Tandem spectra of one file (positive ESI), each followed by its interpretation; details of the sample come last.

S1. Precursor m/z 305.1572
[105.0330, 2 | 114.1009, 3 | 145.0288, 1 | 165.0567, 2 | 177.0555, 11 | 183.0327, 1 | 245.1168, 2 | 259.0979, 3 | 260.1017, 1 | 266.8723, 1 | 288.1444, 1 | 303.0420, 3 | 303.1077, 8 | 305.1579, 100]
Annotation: Unknown. It comes off at 1.6 min.

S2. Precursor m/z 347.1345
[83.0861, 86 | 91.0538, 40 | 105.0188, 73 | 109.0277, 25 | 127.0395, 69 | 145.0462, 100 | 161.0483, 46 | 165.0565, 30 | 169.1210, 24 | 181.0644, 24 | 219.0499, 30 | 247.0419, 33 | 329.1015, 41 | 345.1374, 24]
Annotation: By mass alone: 127.0395 C6H7O3+, 105.0188 C3H5O4+, 91.0538 C7H7+, 83.0861 C6H11+. Possible markers: 91.0538 (benzyl or tropylium). It comes off at 1.6 min.

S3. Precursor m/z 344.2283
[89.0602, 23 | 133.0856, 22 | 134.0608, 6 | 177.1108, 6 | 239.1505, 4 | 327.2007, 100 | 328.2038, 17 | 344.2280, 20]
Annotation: Ion formula probably C14H34NO8+. Another ion of the same compound would help confirm this. It comes off at 1.7 min.

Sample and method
Sample origin: Citrus sinensis
MS platform: maXis 4G
Preparation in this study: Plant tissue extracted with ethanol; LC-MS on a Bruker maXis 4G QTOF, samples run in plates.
Sample: hlb disease rating: 4; genotype: rootstock: Cleopatra Mandarin; strain: Temple; material: Budwood
Study: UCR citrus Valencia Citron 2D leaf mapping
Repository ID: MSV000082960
